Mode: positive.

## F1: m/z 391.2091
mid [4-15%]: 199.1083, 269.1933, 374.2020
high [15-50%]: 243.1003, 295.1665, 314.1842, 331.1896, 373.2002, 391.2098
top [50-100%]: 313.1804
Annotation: Ion C22H31O6+, likely [M+H]+ of C22H30O6; structure open. Observed at 9.5 min.
Annotated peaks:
  243.1003 = C15H15O3+
  295.1665 = C20H23O2+
  313.1804 = C20H25O3+
  331.1896 = C20H27O4+
  373.2002 = C22H29O5+
  391.2098 = C22H31O6+ precursor

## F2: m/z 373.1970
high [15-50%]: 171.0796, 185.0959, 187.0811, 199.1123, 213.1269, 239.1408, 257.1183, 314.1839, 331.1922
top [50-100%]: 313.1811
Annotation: Tentative composition C22H29O5+. Another ion of the same compound would help confirm this. Observed at 9.5 min.
Annotated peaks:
  171.0796 = C12H11O+
  185.0959 = C13H13O+
  199.1123 = C14H15O+
  213.1269 = C15H17O+
  239.1408 = C17H19O+
  257.1183 = C16H17O3+
  313.1811 = C20H25O3+
  331.1922 = C20H27O4+

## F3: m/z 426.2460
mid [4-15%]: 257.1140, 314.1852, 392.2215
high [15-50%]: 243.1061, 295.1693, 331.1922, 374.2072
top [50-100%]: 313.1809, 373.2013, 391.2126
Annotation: Ion C22H36NO7+, likely [M+NH4]+ of C22H32O7; structure open. Observed at 9.5 min.
Annotated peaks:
  295.1693 = C20H23O2+
  313.1809 = C20H25O3+
  331.1922 = C20H27O4+
  373.2013 = C22H29O5+
  391.2126 = C22H31O6+

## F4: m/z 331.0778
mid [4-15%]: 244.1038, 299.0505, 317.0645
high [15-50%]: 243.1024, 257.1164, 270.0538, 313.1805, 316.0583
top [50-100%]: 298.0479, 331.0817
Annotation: Tentative composition C17H15O7+. Observed at 9.6 min.
Annotated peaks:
  243.1024 = C15H15O3+
  331.0817 = C17H15O7+ precursor

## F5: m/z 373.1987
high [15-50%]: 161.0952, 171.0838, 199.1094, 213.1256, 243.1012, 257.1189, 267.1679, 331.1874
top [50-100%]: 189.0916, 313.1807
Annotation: Tentative composition C22H29O5+. Another ion of the same compound would help confirm this. Observed at 9.7 min.
Annotated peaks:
  161.0952 = C11H13O+
  189.0916 = C12H13O2+
  199.1094 = C14H15O+
  213.1256 = C15H17O+
  243.1012 = C15H15O3+
  257.1189 = C16H17O3+
  313.1807 = C20H25O3+
  331.1874 = C20H27O4+

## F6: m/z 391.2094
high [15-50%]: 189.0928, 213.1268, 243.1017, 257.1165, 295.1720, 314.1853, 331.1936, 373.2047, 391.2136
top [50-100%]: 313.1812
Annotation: Ion C22H31O6+, likely [M+H]+ of C22H30O6; structure open. Observed at 9.7 min.
Annotated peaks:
  189.0928 = C12H13O2+
  213.1268 = C15H17O+
  243.1017 = C15H15O3+
  257.1165 = C16H17O3+
  295.1720 = C20H23O2+
  313.1812 = C20H25O3+
  331.1936 = C20H27O4+
  373.2047 = C22H29O5+
  391.2136 = C22H31O6+ precursor

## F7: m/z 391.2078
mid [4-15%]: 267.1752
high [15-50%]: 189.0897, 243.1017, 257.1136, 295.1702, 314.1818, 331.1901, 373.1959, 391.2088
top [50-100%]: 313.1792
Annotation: Ion C22H31O6+, likely [M+H]+ of C22H30O6; structure open. Observed at 9.7 min.
Annotated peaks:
  189.0897 = C12H13O2+
  243.1017 = C15H15O3+
  267.1752 = C19H23O+
  295.1702 = C20H23O2+
  313.1792 = C20H25O3+
  331.1901 = C20H27O4+
  391.2088 = C22H31O6+ precursor

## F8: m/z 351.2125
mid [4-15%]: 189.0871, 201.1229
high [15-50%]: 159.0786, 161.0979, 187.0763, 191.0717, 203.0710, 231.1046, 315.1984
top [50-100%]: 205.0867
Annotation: Tentatively CC1CCC(C(C)CCC(O)C(C)(C)O)c2cc(C(=O)O)cc(O)c21 or a related isomer (C20H30O5, [M+H]+). A better scan would help confirm this. Observed at 9.8 min.
Annotated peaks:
  159.0786 = C11H11O+
  187.0763 = C12H11O2+
  191.0717 = C11H11O3+
  205.0867 = C12H13O3+
  315.1984 = C20H27O3+

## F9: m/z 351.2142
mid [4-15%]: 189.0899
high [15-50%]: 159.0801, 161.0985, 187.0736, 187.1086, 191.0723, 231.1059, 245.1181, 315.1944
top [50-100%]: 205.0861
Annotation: Tentatively CC1CCC(C(C)CCC(O)C(C)(C)O)c2cc(C(=O)O)cc(O)c21 or a related isomer (C20H30O5, [M+H]+). Class: Prenol lipids. Observed at 9.8 min.
Ranked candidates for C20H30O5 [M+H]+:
  CC1CCC(C(C)CCC(O)C(C)(C)O)c2cc(C(=O)O)cc(O)c21: 7%
  CC(CO)CCCC(C)C1c2cc(C(=O)O)cc(O)c2C(C)CC1O: 3%
  none of these: 90%
Annotated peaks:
  159.0801 = C11H11O+
  187.0736 = C12H11O2+
  189.0899 = C12H13O2+
  191.0723 = C11H11O3+
  205.0861 = C12H13O3+
  315.1944 = C20H27O3+

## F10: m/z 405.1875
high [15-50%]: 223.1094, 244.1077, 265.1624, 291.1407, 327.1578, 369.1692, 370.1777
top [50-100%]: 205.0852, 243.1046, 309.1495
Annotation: Tentative composition C22H29O7+. The call may need more than this one scan. Observed at 9.9 min.
Annotated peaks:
  205.0852 = C12H13O3+
  223.1094 = C16H15O+
  309.1495 = C20H21O3+
  327.1578 = C20H23O4+
  369.1692 = C22H25O5+

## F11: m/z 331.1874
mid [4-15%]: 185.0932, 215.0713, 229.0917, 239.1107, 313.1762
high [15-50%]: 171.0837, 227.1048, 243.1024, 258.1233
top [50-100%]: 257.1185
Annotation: Tentative composition C20H27O4+. Observed at 10.3 min.
Annotated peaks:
  215.0713 = C13H11O3+
  227.1048 = C15H15O2+
  243.1024 = C15H15O3+
  257.1185 = C16H17O3+
  313.1762 = C20H25O3+

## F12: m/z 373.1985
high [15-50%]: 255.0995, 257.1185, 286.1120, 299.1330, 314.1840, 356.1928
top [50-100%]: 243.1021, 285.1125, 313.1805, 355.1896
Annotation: Tentative composition C22H29O5+. Observed at 10.7 min.
Annotated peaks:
  243.1021 = C15H15O3+
  255.0995 = C16H15O3+
  257.1185 = C16H17O3+
  285.1125 = C17H17O4+
  313.1805 = C20H25O3+
  355.1896 = C22H27O4+

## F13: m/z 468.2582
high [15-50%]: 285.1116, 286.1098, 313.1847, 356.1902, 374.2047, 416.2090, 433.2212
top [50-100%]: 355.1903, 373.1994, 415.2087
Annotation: Ion C24H38NO8+, likely [M+NH4]+ of C24H34O8; structure open. Observed at 10.7 min.
Annotated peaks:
  313.1847 = C13H29O8+
  355.1903 = C22H27O4+
  373.1994 = C22H29O5+
  415.2087 = C24H31O6+
  416.2090 = C23H30NO6+
  433.2212 = C24H33O7+

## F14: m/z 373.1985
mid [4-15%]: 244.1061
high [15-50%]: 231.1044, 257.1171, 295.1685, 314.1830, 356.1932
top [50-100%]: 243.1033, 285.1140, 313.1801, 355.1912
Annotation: Tentative composition C22H29O5+. Observed at 10.7 min.
Annotated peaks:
  243.1033 = C15H15O3+
  257.1171 = C16H17O3+
  285.1140 = C17H17O4+
  295.1685 = C20H23O2+
  313.1801 = C20H25O3+
  355.1912 = C22H27O4+

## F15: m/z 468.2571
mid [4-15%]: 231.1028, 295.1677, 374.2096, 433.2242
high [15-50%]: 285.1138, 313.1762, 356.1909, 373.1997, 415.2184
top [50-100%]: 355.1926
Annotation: Tentative composition C24H38NO8+. Observed at 10.8 min.
Annotated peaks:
  231.1028 = C14H15O3+
  355.1926 = C22H27O4+
  373.1997 = C22H29O5+
  433.2242 = C24H33O7+

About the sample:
Organism: Eremophila glabra
Acquired on: micrOTOF-Q II
Preparation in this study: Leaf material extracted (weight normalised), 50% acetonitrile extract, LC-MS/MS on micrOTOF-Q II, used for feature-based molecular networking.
Study design: Leaf extracts of 291 species and subspecies of the plant tribe Myoporeae, mainly Eremophila, were profiled by untargeted LC-MS/MS to build a molecular network of chemical diversity. Samples are grouped by phylogenetic clade, leaf traits, pollination, distribution and traditional use. Pooled QC samples are included.
Phylogenetic clade: h14
Material: leaf extract
Setting: eremean
Data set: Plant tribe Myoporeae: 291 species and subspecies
